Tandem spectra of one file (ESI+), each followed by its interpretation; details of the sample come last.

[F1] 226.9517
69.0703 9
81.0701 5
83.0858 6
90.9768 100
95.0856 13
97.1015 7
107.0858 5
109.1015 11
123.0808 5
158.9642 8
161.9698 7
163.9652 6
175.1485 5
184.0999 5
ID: Probably not a sample metabolite as such: salt cluster ion, C3H3O6Na4+. Estimated probability 0.94. Retention time: 313 s.

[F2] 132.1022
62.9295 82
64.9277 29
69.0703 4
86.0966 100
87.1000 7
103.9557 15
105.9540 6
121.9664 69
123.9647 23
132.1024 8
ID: C6H14NO2+; most likely C6H13NO2 as [M+H]+. No structure assigned. Much of the strong signal is not assigned to this ion. Retention time: 314 s.

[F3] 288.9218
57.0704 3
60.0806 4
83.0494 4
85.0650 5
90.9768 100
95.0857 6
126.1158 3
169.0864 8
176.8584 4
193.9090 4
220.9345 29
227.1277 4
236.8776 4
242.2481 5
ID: Likely inorganic or metal-containing ion. A better scan would help confirm this. Estimated probability 0.78. Retention time: 315 s.

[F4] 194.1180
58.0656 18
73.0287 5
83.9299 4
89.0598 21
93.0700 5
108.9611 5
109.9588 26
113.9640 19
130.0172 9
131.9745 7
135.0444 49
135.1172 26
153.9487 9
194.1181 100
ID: Ion formula probably C11H16NO2+. Estimated probability 0.52. Retention time: 316 s.
Peak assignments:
- m/z 58.0656 C3H8N+
- m/z 73.0287 C3H5O2+
- m/z 93.0700 C7H9+
- m/z 135.0444 C8H7O2+ loss of C3H9N
- m/z 135.1172 C10H15+ loss of CHNO2
- m/z 194.1181 C11H16NO2+ precursor
Structure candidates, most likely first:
- 25% (4-carboxyphenyl)methyl-trimethylazanium, C[N+](C)(C)Cc1ccc(C(=O)O)cc1 as [M]+
- 8% 1,3-Benzodioxolylbutanamine, CCC(N)Cc1ccc2c(c1)OCO2 as [M+H]+
- 67% none of these

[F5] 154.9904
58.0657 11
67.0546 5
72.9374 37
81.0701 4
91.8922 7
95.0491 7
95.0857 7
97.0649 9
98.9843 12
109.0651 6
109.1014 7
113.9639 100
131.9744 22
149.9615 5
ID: Likely inorganic or metal-containing ion. Estimated probability 0.80. Retention time: 318 s.

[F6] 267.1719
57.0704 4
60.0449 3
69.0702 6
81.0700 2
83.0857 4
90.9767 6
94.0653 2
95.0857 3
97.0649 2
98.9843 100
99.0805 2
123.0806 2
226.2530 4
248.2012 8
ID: Tentatively Tributyl phosphate, CCCCOP(=O)(OCCCC)OCCCC (C12H27O4P, [M+H]+). Estimated probability 0.59. Retention time: 319 s.
Peak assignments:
- m/z 57.0704 C4H9+
- m/z 69.0702 C5H9+
- m/z 98.9843 H4O4P+
Structure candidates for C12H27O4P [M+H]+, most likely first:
- 59% Tributyl phosphate, CCCCOP(=O)(OCCCC)OCCCC
- 6% Triisobutyl phosphate, CC(C)COP(=O)(OCC(C)C)OCC(C)C
- 35% none of these

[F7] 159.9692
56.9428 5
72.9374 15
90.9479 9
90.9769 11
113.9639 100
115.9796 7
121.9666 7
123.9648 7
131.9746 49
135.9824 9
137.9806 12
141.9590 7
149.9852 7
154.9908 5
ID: Likely inorganic or metal-containing ion. Estimated probability 0.80. Retention time: 321 s.

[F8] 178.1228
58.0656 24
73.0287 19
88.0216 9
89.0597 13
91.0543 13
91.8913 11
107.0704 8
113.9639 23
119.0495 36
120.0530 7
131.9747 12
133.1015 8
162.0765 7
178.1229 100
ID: The ion is C11H16NO+. Retention time: 322 s.

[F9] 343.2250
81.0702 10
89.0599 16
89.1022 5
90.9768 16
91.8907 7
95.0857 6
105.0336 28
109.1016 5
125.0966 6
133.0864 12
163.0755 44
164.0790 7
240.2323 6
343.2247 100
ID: Tentatively Grindelic acid, CC1=CCC2C(C)(C)CCCC2(C)C12CCC(C)(CC(=O)O)O2 (C20H32O3, [M+Na]+). A better scan would help confirm this. Estimated probability 0.61. Retention time: 322 s.
Peak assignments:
- m/z 81.0702 C6H9+
- m/z 95.0857 C7H11+
- m/z 105.0336 C7H5O+
- m/z 109.1016 C8H13+
- m/z 125.0966 C8H13O+
- m/z 163.0755 C10H11O2+
- m/z 343.2247 C20H32NaO3+ precursor
Structure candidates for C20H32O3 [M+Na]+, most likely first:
- 61% Grindelic acid, CC1=CCC2C(C)(C)CCCC2(C)C12CCC(C)(CC(=O)O)O2
- 39% none of these

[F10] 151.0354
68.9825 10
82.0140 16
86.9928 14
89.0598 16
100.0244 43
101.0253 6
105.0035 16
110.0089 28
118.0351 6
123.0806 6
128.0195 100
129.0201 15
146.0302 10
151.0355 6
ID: Probably not a sample metabolite as such: magnesium adduct ion, MgC5H7N2O2+. Estimated probability 0.79. Retention time: 323 s.

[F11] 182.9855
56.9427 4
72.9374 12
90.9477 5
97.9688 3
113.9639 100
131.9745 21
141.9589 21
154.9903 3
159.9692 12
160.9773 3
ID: Likely inorganic or metal-containing ion. Estimated probability 0.80. Retention time: 323 s.

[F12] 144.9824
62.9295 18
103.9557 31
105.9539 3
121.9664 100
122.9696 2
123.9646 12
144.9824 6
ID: Likely inorganic or metal-containing ion. Estimated probability 0.80. Retention time: 324 s.

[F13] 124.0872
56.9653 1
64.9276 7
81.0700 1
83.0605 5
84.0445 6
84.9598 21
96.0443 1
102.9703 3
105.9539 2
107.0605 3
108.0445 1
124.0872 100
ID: Ion formula probably C6H10N3+. The call may need more than this one scan. Retention time: 329 s.

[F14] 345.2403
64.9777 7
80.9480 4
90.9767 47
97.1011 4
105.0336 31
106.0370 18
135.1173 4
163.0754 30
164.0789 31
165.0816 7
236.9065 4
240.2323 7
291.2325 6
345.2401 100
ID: Ion formula probably C20H34NaO3+. This ion alone may not settle the call. Retention time: 329 s.

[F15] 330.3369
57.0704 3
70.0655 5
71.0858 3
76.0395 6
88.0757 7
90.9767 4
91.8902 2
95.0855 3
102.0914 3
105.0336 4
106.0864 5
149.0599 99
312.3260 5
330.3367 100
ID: C20H44NO2+; most likely C20H40O2 as [M+NH4]+. No structure assigned. Retention time: 331 s.

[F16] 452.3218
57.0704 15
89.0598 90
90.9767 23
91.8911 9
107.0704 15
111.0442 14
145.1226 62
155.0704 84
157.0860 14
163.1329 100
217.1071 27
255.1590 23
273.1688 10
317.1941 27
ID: Tentatively Bis[2-(2-butoxyethoxy)ethyl] hexandioate, CCCCOCCOCCOC(=O)CCCCC(=O)OCCOCCOCCCC (C22H42O8, [M+NH4]+). Estimated probability 0.69. Retention time: 331 s.
Peak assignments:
- m/z 57.0704 C4H9+
- m/z 89.0598 C4H9O2+
- m/z 107.0704 C4H11O3+
- m/z 111.0442 C6H7O2+
- m/z 145.1226 C8H17O2+
- m/z 155.0704 C8H11O3+
- m/z 157.0860 C8H13O3+
- m/z 163.1329 C8H19O3+
- m/z 217.1071 C10H17O5+
Structure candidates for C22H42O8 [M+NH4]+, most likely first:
- 69% Bis[2-(2-butoxyethoxy)ethyl] hexandioate, CCCCOCCOCCOC(=O)CCCCC(=O)OCCOCCOCCCC
- 3% bis[2-(2-butoxyethoxy)ethyl] 2-propylpropanedioate, CCCCOCCOCCOC(=O)C(CCC)C(=O)OCCOCCOCCCC
- 28% none of these

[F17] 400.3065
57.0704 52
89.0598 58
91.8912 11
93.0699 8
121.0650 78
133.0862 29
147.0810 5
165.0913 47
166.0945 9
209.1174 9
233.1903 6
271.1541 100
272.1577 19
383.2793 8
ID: [M+NH4]+ of C22H38O5, probably Triton X-45(n=4), CC(C)(C)CC(C)(C)c1ccc(OCCOCCOCCOCCO)cc1. Class: Benzene and substituted derivatives. Estimated probability 0.78. Retention time: 333 s.
Peak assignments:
- m/z 57.0704 C4H9+ from *C(C)(C)C
- m/z 93.0699 C7H9+
- m/z 121.0650 C8H9O+
- m/z 147.0810 C10H11O+
- m/z 165.0913 C10H13O2+
- m/z 209.1174 C12H17O3+
- m/z 271.1541 C14H23O5+ from *c1ccc(OCCOCCOCCOCCO)cc1
- m/z 383.2793 C22H39O5+ loss of NH3
Structure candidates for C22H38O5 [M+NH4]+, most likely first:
- 78% Triton X-45(n=4), CC(C)(C)CC(C)(C)c1ccc(OCCOCCOCCOCCO)cc1
- 22% none of these

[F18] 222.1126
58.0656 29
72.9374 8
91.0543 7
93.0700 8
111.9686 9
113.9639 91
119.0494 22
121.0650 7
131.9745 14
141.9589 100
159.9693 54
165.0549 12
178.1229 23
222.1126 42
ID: Ion formula probably C12H16NO3+. Much of the strong signal is not assigned to this ion. Retention time: 334 s.

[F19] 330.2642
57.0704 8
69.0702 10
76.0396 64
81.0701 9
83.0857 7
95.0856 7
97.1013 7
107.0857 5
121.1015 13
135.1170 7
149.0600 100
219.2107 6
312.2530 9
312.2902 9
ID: C18H36NO4+; most likely C18H35NO4 as [M+H]+. No structure assigned. Class: Carboxylic acids and derivatives. Estimated probability 0.97. Retention time: 335 s.
Peak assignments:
- m/z 57.0704 C4H9+
- m/z 69.0702 C5H9+
- m/z 76.0396 C2H6NO2+
- m/z 81.0701 C6H9+
- m/z 83.0857 C6H11+
- m/z 95.0856 C7H11+
- m/z 97.1013 C7H13+
- m/z 107.0857 C8H11+
- m/z 121.1015 C9H13+
- m/z 135.1170 C10H15+
- m/z 149.0600 C9H9O2+
- m/z 219.2107 C16H27+
- m/z 312.2530 C18H34NO3+ loss of H2O
Structure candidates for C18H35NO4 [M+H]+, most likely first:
- 28% 3-hydroxyhexadecanoyl glycine, CCCCCCCCCCCCCC(O)CC(=O)NCC(=O)O
- 72% none of these

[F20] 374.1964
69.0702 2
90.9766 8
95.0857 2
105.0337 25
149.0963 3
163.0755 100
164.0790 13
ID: C21H28NO5+; most likely C21H24O5 as [M+NH4]+. No structure assigned. Estimated probability 0.89. Retention time: 338 s.
Peak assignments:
- m/z 105.0337 C7H5O+
- m/z 163.0755 C10H11O2+
Structure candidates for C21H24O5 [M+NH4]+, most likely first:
- 16% CC(COC(C)C(C)OC(=O)c1ccccc1)OC(=O)c1ccccc1 (in silico)
- 84% none of these

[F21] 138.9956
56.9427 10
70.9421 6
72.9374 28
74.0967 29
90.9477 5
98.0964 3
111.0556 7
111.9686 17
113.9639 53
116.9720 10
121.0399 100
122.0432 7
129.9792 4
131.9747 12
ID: Likely inorganic or metal-containing ion. Estimated probability 0.80. Retention time: 339 s.

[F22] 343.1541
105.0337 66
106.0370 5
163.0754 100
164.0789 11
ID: Tentatively Di(propylene glycol) dibenzoate, CC(COCC(C)OC(=O)c1ccccc1)OC(=O)c1ccccc1 (C20H22O5, [M+H]+). Estimated probability 0.61. Retention time: 341 s.
Peak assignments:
- m/z 105.0337 C7H5O+
- m/z 163.0754 C10H11O2+
Structure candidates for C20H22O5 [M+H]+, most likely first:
- 61% Di(propylene glycol) dibenzoate, CC(COCC(C)OC(=O)c1ccccc1)OC(=O)c1ccccc1
- 11% 2-(2-benzoyloxypropoxy)propyl benzoate, CC(COC(=O)c1ccccc1)OCC(C)OC(=O)c1ccccc1
- 10% 3-(3-benzoyloxypropoxy)propyl benzoate, O=C(OCCCOCCCOC(=O)c1ccccc1)c1ccccc1
- 9% 2-(1-benzoyloxypropan-2-yloxy)propyl benzoate, CC(COC(=O)c1ccccc1)OC(C)COC(=O)c1ccccc1
- 9% none of these

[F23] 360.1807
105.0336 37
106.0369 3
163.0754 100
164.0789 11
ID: Tentatively Di(propylene glycol) dibenzoate, CC(COCC(C)OC(=O)c1ccccc1)OC(=O)c1ccccc1 (C20H22O5, [M+NH4]+). Estimated probability 0.63. Retention time: 341 s.
Peak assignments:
- m/z 105.0336 C7H5O+
- m/z 163.0754 C10H11O2+
Structure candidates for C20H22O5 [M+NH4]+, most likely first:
- 63% Di(propylene glycol) dibenzoate, CC(COCC(C)OC(=O)c1ccccc1)OC(=O)c1ccccc1
- 14% 2-(2-benzoyloxypropoxy)propyl benzoate, CC(COC(=O)c1ccccc1)OCC(C)OC(=O)c1ccccc1
- 6% 2-(1-benzoyloxypropan-2-yloxy)propyl benzoate, CC(COC(=O)c1ccccc1)OC(C)COC(=O)c1ccccc1
- 4% 3-(3-benzoyloxypropoxy)propyl benzoate, O=C(OCCCOCCCOC(=O)c1ccccc1)c1ccccc1
- 13% none of these

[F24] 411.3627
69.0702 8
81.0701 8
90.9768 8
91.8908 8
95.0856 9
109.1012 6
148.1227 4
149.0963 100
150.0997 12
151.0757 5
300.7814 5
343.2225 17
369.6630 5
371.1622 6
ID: Tentatively CC(C)=CCCC(C)CCCC(C)=CCCC1(C)CCc2cc(C)c(C)c(C)c2O1 or a related isomer (C29H46O, [M+H]+). Class: Prenol lipids. Estimated probability 0.50. Retention time: 342 s.
Peak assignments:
- m/z 69.0702 C5H9+
- m/z 81.0701 C6H9+
- m/z 95.0856 C7H11+
- m/z 109.1012 C8H13+
- m/z 149.0963 C10H13O+
Structure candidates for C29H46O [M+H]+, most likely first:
- 27% CC(C)=CCCC(C)CCCC(C)=CCCC1(C)CCc2cc(C)c(C)c(C)c2O1
- 13% CC(C)=CCCC(C)=CCCC(C)CCCC1(C)CCc2c(C)cc(C)c(C)c2O1 (in silico)
- 60% none of these

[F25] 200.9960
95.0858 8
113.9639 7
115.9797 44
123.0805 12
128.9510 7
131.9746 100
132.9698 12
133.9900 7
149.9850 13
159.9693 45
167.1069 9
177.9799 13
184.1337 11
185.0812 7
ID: Likely inorganic or metal-containing ion. Estimated probability 0.80. Retention time: 344 s.

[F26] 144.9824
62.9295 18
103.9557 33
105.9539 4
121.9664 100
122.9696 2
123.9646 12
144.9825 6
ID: Likely inorganic or metal-containing ion. Estimated probability 0.80. Retention time: 346 s.

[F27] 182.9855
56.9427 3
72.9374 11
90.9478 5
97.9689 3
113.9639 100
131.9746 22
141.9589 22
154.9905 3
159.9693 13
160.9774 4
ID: Likely inorganic or metal-containing ion. Estimated probability 0.80. Retention time: 346 s.

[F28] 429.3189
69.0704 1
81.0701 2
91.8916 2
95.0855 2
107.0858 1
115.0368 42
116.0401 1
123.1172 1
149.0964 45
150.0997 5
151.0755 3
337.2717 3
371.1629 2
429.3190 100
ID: C22H46NaO6+; most likely C22H46O6 as [M+Na]+. No structure assigned. Estimated probability 0.72. Retention time: 347 s.
Peak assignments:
- m/z 81.0701 C6H9+
- m/z 95.0855 C7H11+
- m/z 115.0368 C3H8NaO3+
- m/z 149.0964 C10H13O+
- m/z 151.0755 C9H11O2+
- m/z 337.2717 C19H38NaO3+ loss of C3H8O3
- m/z 429.3190 C22H46NaO6+ precursor

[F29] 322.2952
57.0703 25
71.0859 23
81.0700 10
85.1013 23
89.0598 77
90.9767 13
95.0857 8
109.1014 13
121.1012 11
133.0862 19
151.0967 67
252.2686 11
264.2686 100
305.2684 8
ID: Ion formula probably C17H40NO4+. Estimated probability 0.58. Retention time: 348 s.
Peak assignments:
- m/z 57.0703 C4H9+
- m/z 71.0859 C5H11+
- m/z 81.0700 C6H9+
- m/z 85.1013 C6H13+
- m/z 95.0857 C7H11+
- m/z 109.1014 C8H13+
- m/z 121.1012 C9H13+
- m/z 151.0967 C6H15O4+
- m/z 305.2684 C17H37O4+ loss of NH3
Structure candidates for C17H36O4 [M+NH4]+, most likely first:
- 30% 2-[2-(2-undecoxyethoxy)ethoxy]ethanol, CCCCCCCCCCCOCCOCCOCCO
- 70% none of these

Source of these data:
Species: Homo sapiens
Mass spectrometer: Q Exactive
Study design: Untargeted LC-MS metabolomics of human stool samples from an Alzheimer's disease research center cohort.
Material: stool
Dataset: U19 Stanford ADRC Samples
Keywords: metabolomics, stool samples
Accession: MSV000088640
